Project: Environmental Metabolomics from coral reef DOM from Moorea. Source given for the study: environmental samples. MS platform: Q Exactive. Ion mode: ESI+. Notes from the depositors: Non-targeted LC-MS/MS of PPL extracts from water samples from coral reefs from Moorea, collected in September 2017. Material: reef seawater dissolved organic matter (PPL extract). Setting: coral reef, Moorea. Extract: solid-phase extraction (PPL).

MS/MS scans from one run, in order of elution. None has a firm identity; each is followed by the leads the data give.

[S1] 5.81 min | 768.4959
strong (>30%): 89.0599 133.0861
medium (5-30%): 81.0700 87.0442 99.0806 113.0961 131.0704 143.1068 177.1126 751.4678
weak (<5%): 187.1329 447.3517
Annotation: Fragments with one fitting formula: 143.1068 C8H15O2+, 133.0861 C6H13O3+, 131.0704 C6H11O3+, 113.0961 C7H13O+, 99.0806 C6H11O+, 89.0599 C4H9O2+, 87.0442 C4H7O2+, 81.0700 C6H9+. No confident formula. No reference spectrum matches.

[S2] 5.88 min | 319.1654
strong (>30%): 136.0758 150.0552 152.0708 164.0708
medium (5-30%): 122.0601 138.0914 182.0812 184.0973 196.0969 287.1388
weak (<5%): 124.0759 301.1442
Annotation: Fragments with one fitting formula: 152.0708 C8H10NO2+, 138.0914 C8H12NO+, 136.0758 C8H10NO+, 122.0601 C7H8NO+. No confident formula. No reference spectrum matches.

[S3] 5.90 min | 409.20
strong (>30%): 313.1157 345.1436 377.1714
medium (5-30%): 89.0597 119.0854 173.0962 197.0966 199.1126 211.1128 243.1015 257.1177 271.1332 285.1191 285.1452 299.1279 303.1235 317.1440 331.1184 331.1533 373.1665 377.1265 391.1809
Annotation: Reads as metal adduct ion. Confidence 0.55.

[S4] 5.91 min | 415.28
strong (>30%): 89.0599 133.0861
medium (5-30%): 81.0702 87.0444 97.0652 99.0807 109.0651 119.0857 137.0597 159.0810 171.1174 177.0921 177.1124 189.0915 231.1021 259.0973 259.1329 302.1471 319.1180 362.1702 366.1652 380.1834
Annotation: Fragments with one fitting formula: 171.1174 C13H15+, 133.0861 C6H13O3+, 119.0857 C9H11+, 109.0651 C7H9O+, 99.0807 C6H11O+, 89.0599 C4H9O2+, 87.0444 C4H7O2+, 81.0702 C6H9+. No confident formula. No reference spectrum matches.

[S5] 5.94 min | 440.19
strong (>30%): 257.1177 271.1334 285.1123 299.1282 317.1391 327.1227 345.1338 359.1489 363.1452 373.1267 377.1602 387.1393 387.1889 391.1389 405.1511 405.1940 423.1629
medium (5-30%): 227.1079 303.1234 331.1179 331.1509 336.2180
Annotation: No confident formula. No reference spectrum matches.

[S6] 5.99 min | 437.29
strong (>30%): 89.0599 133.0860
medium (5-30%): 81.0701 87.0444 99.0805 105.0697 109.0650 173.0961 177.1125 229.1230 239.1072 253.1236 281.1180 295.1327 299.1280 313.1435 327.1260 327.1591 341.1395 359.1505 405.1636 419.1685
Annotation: Fragments with one fitting formula: 133.0860 C6H13O3+, 109.0650 C7H9O+, 105.0697 C8H9+, 99.0805 C6H11O+, 89.0599 C4H9O2+, 87.0444 C4H7O2+, 81.0701 C6H9+. No confident formula. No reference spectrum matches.

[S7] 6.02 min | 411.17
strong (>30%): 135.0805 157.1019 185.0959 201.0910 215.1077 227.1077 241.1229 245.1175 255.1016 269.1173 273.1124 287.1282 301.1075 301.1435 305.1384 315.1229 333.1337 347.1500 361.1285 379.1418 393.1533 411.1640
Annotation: Likely calcium adduct ion: CaC16H34NO6Cl+. Confidence 0.74.

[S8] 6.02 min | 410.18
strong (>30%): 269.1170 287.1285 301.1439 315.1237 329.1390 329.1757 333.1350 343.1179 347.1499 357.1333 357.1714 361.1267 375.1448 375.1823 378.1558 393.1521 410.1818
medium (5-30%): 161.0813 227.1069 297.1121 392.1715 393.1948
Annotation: Fragments with one fitting formula: 161.0813 C7H13O4+. No confident formula. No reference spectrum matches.

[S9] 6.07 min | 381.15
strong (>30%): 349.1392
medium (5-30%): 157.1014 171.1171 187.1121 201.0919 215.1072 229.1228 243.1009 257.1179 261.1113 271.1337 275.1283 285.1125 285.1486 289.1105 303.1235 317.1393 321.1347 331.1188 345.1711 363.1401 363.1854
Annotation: Fragments with one fitting formula: 171.1171 C13H15+, 157.1014 C12H13+. No confident formula. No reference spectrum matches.

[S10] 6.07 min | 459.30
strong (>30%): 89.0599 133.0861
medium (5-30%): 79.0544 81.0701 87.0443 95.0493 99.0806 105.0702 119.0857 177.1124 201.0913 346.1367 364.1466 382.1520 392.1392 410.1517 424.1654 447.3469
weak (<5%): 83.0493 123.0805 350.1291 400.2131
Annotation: Fragments with one fitting formula: 133.0861 C6H13O3+, 119.0857 C9H11+, 99.0806 C6H11O+, 95.0493 C6H7O+, 89.0599 C4H9O2+, 87.0443 C4H7O2+, 81.0701 C6H9+, 79.0544 C6H7+. No confident formula. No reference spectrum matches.

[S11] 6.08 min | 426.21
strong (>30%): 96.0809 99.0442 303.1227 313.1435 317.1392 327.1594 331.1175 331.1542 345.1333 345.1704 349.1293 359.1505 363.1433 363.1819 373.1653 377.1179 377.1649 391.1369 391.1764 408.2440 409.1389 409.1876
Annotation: Fragments with one fitting formula: 99.0442 C5H7O2+, 96.0809 C6H10N+. No confident formula. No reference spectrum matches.

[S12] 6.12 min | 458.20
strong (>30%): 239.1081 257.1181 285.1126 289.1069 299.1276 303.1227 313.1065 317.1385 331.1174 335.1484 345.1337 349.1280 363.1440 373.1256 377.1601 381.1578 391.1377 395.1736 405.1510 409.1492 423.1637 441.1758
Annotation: No confident formula. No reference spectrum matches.

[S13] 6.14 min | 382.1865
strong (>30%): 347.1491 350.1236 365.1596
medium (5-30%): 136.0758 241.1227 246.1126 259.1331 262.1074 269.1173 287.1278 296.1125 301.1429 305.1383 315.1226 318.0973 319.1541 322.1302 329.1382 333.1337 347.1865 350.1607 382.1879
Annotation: Fragments with one fitting formula: 136.0758 C8H10NO+. No confident formula. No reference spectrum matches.

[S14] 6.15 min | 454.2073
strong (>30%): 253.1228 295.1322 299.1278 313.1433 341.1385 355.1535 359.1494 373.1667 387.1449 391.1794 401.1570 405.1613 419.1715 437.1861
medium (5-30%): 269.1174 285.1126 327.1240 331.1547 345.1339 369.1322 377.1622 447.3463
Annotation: No confident formula. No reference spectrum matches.

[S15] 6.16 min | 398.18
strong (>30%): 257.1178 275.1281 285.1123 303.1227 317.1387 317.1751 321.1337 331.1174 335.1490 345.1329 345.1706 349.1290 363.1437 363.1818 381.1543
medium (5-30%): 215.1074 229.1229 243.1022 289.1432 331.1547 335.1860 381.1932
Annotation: No confident formula. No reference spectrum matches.

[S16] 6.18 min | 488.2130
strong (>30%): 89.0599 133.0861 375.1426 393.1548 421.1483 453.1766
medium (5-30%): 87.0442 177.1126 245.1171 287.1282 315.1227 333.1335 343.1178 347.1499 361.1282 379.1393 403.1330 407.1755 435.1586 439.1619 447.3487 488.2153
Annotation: Fragments with one fitting formula: 133.0861 C6H13O3+, 89.0599 C4H9O2+, 87.0442 C4H7O2+. No confident formula. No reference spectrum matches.

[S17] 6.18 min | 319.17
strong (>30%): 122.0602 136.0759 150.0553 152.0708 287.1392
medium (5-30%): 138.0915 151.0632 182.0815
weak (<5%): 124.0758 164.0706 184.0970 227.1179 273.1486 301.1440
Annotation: Fragments with one fitting formula: 138.0915 C8H12NO+. No confident formula. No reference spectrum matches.

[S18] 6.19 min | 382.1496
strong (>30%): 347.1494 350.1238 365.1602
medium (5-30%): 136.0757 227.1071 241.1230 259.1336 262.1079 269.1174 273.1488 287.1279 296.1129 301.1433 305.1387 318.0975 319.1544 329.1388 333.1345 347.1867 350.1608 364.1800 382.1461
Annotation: Fragments with one fitting formula: 136.0757 C8H10NO+. No confident formula. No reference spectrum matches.

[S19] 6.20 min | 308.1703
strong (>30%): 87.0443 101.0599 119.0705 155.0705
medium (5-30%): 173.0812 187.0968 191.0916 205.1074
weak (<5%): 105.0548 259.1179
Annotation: Fragments with one fitting formula: 173.0812 C8H13O4+, 119.0705 C5H11O3+, 101.0599 C5H9O2+, 87.0443 C4H7O2+. No confident formula. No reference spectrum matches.

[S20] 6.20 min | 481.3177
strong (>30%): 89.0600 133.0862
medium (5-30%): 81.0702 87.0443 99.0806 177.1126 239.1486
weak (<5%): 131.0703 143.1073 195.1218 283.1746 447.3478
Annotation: Fragments with one fitting formula: 133.0862 C6H13O3+, 99.0806 C6H11O+, 89.0600 C4H9O2+, 87.0443 C4H7O2+, 81.0702 C6H9+. No confident formula. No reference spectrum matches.

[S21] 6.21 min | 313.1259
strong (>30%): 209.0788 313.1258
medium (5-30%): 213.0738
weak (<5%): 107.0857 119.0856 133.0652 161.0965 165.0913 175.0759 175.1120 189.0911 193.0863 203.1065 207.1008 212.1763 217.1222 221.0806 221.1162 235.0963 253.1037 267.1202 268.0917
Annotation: Fragments with one fitting formula: 119.0856 C9H11+, 107.0857 C8H11+. No confident formula. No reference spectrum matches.

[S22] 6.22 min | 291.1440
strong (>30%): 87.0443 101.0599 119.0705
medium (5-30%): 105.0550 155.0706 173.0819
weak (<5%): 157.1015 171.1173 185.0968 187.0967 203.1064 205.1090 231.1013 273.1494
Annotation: Fragments with one fitting formula: 155.0706 C8H11O3+, 119.0705 C5H11O3+, 105.0550 C4H9O3+, 101.0599 C5H9O2+, 87.0443 C4H7O2+. No confident formula. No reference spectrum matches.
